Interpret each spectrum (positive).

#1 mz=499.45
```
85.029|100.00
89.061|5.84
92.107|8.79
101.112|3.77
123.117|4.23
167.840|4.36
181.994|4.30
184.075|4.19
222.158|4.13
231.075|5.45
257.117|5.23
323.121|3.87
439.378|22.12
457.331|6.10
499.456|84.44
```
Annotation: By mass alone: 89.061 C4H9O2+, 85.029 C4H5O2+. Observed at 1365 s.

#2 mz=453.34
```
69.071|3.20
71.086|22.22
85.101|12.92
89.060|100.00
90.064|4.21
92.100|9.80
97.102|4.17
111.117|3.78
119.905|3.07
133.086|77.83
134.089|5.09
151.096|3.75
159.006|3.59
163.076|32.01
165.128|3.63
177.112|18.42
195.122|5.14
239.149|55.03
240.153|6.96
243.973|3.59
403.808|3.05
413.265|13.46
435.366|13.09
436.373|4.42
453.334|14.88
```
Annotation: By mass alone: 89.060 C4H9O2+, 85.101 C6H13+, 71.086 C5H11+. Possible markers: 89.060 (polyethylene glycol unit). Observed at 1368 s.

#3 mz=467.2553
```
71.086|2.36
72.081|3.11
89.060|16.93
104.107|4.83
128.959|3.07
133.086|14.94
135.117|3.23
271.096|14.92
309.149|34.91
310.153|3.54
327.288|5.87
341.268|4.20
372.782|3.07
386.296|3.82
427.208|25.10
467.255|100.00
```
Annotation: By mass alone: 135.117 C10H15+, 104.107 C5H14NO+, 89.060 C4H9O2+, 72.081 C4H10N+, 71.086 C5H11+. Possible markers: 89.060 (polyethylene glycol unit). Observed at 1369 s.

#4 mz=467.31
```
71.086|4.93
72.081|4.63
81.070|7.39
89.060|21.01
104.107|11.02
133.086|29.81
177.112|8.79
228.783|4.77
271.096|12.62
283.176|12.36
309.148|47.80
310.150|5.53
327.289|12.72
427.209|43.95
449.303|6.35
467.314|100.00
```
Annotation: By mass alone: 104.107 C5H14NO+, 89.060 C4H9O2+, 81.070 C6H9+, 72.081 C4H10N+, 71.086 C5H11+. Possible markers: 104.107 (choline), 89.060 (polyethylene glycol unit). Observed at 1369 s.

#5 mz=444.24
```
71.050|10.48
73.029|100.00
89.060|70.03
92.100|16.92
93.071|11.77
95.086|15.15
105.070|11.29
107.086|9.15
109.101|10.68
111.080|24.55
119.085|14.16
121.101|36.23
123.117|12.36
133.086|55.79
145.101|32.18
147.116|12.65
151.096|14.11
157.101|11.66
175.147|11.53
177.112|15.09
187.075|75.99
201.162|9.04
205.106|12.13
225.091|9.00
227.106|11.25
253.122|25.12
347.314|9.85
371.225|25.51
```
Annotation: By mass alone: 123.117 C9H15+, 121.101 C9H13+, 119.085 C9H11+, 111.080 C7H11O+, 109.101 C8H13+, 107.086 C8H11+, 105.070 C8H9+, 95.086 C7H11+, 93.071 C7H9+, 89.060 C4H9O2+, 73.029 C3H5O2+, 71.050 C4H7O+. Possible markers: 89.060 (polyethylene glycol unit). Observed at 1372 s.

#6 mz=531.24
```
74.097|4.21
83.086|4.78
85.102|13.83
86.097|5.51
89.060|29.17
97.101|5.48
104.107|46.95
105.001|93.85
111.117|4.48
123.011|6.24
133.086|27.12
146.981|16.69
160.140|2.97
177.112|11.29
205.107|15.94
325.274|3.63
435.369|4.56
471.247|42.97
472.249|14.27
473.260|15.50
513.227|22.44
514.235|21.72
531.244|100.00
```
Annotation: By mass alone: 104.107 C5H14NO+, 97.101 C7H13+, 89.060 C4H9O2+, 86.097 C5H12N+, 85.102 C6H13+, 83.086 C6H11+. Possible markers: 104.107 (choline), 89.060 (polyethylene glycol unit). Observed at 1372 s.

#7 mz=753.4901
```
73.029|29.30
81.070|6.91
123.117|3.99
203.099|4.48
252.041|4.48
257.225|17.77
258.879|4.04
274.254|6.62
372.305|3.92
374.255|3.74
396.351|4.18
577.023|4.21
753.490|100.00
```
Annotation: By mass alone: 123.117 C9H15+, 81.070 C6H9+, 73.029 C3H5O2+. Observed at 1373 s.

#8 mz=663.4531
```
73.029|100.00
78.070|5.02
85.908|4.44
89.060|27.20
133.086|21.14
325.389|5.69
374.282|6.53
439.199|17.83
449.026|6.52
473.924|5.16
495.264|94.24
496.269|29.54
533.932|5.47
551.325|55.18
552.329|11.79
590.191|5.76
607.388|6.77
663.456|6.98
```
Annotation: By mass alone: 89.060 C4H9O2+, 73.029 C3H5O2+. Possible markers: 89.060 (polyethylene glycol unit). Observed at 1377 s.

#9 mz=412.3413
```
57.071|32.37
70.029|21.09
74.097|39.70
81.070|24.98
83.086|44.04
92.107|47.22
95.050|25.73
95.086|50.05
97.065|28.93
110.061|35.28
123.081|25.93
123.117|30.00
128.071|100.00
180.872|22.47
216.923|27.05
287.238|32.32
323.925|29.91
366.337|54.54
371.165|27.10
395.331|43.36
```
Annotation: By mass alone: 128.071 C6H10NO2+, 123.117 C9H15+, 123.081 C8H11O+, 110.061 C6H8NO+, 97.065 C6H9O+, 95.086 C7H11+, 83.086 C6H11+, 81.070 C6H9+, 74.097 C4H12N+, 70.029 C3H4NO+. Observed at 1379 s.

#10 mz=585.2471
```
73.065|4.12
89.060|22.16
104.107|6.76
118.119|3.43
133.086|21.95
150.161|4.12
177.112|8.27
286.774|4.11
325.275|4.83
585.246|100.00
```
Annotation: By mass alone: 104.107 C5H14NO+, 89.060 C4H9O2+, 73.065 C4H9O+. Possible markers: 104.107 (choline), 89.060 (polyethylene glycol unit). Observed at 1382 s.

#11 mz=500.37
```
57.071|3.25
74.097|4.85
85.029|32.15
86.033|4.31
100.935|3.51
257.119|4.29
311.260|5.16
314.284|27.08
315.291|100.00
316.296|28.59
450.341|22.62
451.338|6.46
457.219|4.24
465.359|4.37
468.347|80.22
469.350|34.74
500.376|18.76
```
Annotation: By mass alone: 85.029 C4H5O2+. Observed at 1383 s.

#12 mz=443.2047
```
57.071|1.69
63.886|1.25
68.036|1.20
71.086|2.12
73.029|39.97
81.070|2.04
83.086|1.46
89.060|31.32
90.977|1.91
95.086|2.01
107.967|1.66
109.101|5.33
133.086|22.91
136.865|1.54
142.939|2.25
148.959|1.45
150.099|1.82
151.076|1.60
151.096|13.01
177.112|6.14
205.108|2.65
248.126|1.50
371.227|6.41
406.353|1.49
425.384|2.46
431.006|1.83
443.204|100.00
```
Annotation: By mass alone: 109.101 C8H13+, 95.086 C7H11+, 89.060 C4H9O2+, 81.070 C6H9+, 73.029 C3H5O2+, 71.086 C5H11+. Possible markers: 89.060 (polyethylene glycol unit). Observed at 1385 s.

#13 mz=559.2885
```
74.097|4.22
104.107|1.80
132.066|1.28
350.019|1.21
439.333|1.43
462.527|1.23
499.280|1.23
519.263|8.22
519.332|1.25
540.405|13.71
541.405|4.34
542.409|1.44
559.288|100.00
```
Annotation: By mass alone: 132.066 C5H10NO3+, 104.107 C5H14NO+, 74.097 C4H12N+. Observed at 1386 s.

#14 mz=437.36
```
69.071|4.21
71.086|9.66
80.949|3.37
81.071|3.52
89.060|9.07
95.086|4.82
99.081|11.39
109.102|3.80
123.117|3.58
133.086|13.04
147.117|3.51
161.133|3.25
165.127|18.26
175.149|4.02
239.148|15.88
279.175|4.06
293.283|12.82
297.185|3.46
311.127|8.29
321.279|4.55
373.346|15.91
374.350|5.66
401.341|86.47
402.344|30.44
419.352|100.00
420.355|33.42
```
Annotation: By mass alone: 99.081 C6H11O+, 89.060 C4H9O2+, 71.086 C5H11+. Observed at 1388 s.

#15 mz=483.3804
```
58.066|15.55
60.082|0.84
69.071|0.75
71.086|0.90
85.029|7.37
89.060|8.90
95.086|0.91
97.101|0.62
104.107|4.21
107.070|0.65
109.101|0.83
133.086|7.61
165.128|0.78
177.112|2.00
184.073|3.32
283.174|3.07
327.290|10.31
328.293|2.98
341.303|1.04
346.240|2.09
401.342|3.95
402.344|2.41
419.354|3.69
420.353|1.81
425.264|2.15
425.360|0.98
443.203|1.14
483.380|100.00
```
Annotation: By mass alone: 165.128 C11H17O+, 109.101 C8H13+, 104.107 C5H14NO+, 95.086 C7H11+, 89.060 C4H9O2+, 85.029 C4H5O2+, 71.086 C5H11+, 58.066 C3H8N+. Possible markers: 104.107 (choline), 89.060 (polyethylene glycol unit), 85.029 (the acylcarnitine marker). Observed at 1389 s.

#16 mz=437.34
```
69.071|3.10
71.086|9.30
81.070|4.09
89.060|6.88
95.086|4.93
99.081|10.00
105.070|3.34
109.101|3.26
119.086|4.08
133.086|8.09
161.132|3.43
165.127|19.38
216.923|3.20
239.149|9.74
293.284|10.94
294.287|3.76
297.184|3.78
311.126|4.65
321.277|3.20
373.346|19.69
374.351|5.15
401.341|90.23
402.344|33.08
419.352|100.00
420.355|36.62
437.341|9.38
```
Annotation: By mass alone: 99.081 C6H11O+, 89.060 C4H9O2+, 71.086 C5H11+. Observed at 1390 s.

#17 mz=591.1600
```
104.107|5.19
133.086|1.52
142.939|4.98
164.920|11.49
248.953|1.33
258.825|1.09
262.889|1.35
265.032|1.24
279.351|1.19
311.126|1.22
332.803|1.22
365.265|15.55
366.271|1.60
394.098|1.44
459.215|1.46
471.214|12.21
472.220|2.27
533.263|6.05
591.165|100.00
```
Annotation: By mass alone: 133.086 C6H13O3+, 104.107 C5H14NO+. Possible markers: 104.107 (choline). Observed at 1391 s.

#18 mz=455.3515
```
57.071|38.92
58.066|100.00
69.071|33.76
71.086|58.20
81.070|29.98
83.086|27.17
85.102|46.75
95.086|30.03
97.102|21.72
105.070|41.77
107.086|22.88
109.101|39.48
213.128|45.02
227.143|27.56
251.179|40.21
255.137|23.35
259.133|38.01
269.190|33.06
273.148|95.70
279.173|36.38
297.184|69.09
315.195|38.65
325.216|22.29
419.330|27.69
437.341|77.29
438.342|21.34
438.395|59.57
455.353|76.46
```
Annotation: By mass alone: 109.101 C8H13+, 107.086 C8H11+, 105.070 C8H9+, 97.102 C7H13+, 95.086 C7H11+, 85.102 C6H13+, 83.086 C6H11+, 81.070 C6H9+, 71.086 C5H11+, 69.071 C5H9+, 58.066 C3H8N+, 57.071 C4H9+. Observed at 1392 s.

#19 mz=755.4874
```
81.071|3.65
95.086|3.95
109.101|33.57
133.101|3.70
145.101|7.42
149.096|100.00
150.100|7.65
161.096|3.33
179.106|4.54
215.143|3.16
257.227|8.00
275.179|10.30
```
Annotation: By mass alone: 145.101 C11H13+, 109.101 C8H13+. Observed at 1392 s.

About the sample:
Organism: Theonella swinhoei
Acquired on: Q Exactive
Preparation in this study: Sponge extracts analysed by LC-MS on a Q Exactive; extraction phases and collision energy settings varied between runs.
Dataset: Theonella swinhoei (white chemotype)
